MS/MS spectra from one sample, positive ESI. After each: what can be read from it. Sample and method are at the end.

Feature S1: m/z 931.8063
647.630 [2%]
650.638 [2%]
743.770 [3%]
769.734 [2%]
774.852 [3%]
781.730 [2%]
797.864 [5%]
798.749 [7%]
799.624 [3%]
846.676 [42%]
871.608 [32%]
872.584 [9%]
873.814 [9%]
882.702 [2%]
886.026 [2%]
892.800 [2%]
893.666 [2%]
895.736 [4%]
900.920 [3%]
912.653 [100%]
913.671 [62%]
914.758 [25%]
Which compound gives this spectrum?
Best ion formula, uncertain: C57H107N2O7+. This ion alone may not settle the call. Eluted at 25.9 min.

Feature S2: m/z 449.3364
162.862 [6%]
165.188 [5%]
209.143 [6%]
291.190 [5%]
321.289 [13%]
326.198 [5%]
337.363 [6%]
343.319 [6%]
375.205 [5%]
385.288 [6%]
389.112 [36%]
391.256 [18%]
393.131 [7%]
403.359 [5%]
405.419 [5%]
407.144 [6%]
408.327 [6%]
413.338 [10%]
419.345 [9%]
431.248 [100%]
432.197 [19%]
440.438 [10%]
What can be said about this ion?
Best ion formula, uncertain: C26H45N2O4+. A better scan would help confirm this. Much of the strong signal is not assigned to this ion. Eluted at 25.6 min.

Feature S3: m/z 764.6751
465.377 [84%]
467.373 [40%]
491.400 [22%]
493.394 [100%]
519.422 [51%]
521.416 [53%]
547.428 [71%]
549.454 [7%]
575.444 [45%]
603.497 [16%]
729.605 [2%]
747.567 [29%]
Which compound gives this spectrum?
Best ion formula, uncertain: C47H90NO6+. Much of the strong signal is not assigned to this ion. Eluted at 26.0 min.

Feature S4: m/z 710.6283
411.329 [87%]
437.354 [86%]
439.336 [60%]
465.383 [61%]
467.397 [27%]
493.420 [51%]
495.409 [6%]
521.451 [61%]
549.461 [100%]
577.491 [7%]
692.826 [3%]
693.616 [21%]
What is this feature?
Best ion formula, uncertain: C43H84NO6+. Much of the strong signal is not assigned to this ion. Eluted at 25.3 min.

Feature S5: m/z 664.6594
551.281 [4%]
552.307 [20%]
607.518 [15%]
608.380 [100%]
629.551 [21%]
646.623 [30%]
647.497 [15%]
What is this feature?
Best ion formula, uncertain: C43H86NO3+. A better scan would help confirm this. Much of the strong signal is not assigned to this ion. Eluted at 25.5 min.

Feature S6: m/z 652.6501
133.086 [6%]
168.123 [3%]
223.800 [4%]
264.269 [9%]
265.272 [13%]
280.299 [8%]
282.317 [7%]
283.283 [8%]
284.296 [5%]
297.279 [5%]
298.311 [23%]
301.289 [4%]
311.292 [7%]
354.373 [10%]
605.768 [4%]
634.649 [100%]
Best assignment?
Best ion formula, uncertain: C42H84NO3+. What was isolated is the M+2 isotope of that ion. Eluted at 25.3 min.

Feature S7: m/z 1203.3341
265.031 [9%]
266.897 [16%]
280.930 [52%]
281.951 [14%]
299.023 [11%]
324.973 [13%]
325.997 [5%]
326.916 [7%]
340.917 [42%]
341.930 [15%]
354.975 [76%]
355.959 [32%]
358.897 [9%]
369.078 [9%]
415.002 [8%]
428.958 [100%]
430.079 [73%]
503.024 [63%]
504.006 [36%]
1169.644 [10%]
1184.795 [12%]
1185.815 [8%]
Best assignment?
Likely siloxane background ion. A better scan would help confirm this. Eluted at 25.8 min.

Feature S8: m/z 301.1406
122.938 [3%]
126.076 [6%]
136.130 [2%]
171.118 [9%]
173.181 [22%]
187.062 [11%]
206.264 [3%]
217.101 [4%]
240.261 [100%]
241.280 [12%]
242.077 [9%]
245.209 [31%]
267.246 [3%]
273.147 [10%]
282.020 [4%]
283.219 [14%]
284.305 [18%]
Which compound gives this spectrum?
Best ion formula, uncertain: C16H22NaO4+. A better scan would help confirm this. Much of the strong signal is not assigned to this ion. Eluted at 25.9 min.

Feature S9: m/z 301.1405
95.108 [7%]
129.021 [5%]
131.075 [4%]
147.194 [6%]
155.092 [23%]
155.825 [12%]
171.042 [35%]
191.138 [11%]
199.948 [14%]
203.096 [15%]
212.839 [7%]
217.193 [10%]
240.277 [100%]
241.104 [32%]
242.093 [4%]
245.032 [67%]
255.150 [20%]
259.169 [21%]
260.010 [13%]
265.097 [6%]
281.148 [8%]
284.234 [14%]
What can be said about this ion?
Best ion formula, uncertain: C16H22NaO4+. A better scan would help confirm this. Much of the strong signal is not assigned to this ion. Eluted at 26.3 min.

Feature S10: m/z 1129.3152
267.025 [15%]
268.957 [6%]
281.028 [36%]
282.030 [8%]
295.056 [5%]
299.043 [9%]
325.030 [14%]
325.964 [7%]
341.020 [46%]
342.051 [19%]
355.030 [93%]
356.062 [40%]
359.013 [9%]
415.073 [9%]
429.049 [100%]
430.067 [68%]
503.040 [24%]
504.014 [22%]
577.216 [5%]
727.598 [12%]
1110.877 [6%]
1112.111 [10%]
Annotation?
Likely siloxane background ion. A better scan would help confirm this. Eluted at 25.4 min.

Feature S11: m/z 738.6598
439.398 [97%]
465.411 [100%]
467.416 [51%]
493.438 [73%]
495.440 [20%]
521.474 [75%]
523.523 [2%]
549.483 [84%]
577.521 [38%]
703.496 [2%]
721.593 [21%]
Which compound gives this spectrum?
Best ion formula, uncertain: C45H88NO6+. Eluted at 25.9 min.

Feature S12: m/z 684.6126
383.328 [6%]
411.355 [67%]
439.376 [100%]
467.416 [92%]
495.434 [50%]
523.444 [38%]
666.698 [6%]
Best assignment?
Best ion formula, uncertain: C41H82NO6+. A better scan would help confirm this. Eluted at 25.2 min.

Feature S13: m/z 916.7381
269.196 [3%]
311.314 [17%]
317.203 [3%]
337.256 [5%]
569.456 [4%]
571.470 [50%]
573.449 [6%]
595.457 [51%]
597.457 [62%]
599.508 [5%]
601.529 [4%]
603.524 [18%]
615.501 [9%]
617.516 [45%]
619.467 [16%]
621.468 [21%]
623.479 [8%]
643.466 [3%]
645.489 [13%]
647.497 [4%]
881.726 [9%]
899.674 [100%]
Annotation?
The ion is C59H98NO6+. Eluted at 26.0 min.

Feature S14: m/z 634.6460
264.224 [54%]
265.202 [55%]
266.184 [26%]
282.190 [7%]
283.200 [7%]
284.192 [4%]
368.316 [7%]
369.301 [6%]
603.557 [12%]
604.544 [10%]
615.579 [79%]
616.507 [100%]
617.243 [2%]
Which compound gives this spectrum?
Best ion formula, uncertain: C42H84NO2+. A better scan would help confirm this. Much of the strong signal is not assigned to this ion. Eluted at 25.3 min.

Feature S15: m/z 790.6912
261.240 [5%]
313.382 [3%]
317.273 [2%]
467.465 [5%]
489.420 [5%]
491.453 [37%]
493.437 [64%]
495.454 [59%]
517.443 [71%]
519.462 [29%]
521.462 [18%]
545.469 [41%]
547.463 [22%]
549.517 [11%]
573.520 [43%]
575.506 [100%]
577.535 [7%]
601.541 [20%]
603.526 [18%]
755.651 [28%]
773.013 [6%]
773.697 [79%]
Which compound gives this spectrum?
The ion is C49H92NO6+. A better scan would help confirm this. Eluted at 26.2 min.

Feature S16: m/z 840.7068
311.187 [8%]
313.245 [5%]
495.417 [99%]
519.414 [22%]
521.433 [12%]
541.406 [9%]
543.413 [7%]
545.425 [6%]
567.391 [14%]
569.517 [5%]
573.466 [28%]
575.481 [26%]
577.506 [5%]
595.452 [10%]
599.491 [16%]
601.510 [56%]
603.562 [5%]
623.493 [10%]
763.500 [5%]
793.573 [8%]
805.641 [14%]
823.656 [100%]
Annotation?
Best ion formula, uncertain: C53H94NO6+. Much of the strong signal is not assigned to this ion. Eluted at 26.2 min.

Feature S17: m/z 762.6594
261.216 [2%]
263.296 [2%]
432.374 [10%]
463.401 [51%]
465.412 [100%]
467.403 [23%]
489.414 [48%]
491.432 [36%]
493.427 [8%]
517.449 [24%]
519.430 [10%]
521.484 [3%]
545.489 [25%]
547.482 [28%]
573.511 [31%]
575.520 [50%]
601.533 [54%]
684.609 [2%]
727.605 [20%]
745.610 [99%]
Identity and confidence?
Best ion formula, uncertain: C47H88NO6+. Eluted at 25.5 min.

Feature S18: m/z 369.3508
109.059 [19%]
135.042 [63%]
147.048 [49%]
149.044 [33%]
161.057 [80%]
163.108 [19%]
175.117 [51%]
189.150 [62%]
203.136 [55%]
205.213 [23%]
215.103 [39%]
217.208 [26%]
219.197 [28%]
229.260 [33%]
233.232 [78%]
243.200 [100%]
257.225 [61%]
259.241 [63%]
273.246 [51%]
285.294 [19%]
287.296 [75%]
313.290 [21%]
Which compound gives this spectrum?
The ion is C27H45+. A better scan would help confirm this. Much of the strong signal is not assigned to this ion. Eluted at 25.7 min.

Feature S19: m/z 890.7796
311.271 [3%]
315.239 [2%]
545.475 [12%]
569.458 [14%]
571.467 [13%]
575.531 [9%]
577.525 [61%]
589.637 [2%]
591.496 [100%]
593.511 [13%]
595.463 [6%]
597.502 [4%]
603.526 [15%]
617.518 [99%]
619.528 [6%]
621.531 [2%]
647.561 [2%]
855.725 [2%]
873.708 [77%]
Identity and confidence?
Best ion formula, uncertain: C55H104NO7+. A better scan would help confirm this. Eluted at 25.8 min.

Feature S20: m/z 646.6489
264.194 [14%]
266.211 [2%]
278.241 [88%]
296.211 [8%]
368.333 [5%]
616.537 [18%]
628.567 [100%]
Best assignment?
Likely inorganic or metal-containing ion. Eluted at 25.5 min.

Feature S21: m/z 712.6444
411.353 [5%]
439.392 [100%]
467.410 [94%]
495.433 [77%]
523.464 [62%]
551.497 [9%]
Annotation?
The ion is C43H86NO6+. Eluted at 25.9 min.

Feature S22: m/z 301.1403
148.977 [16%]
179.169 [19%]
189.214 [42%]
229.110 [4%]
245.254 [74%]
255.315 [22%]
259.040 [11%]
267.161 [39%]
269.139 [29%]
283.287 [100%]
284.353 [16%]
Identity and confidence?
Best ion formula, uncertain: C16H22NaO4+. A better scan would help confirm this. Much of the strong signal is not assigned to this ion. Eluted at 25.6 min.

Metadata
Mass spectrometer: LTQ Velos ETD
Method: LC-MS/MS lipidomics positive mode
Run type: pooled QC
Title: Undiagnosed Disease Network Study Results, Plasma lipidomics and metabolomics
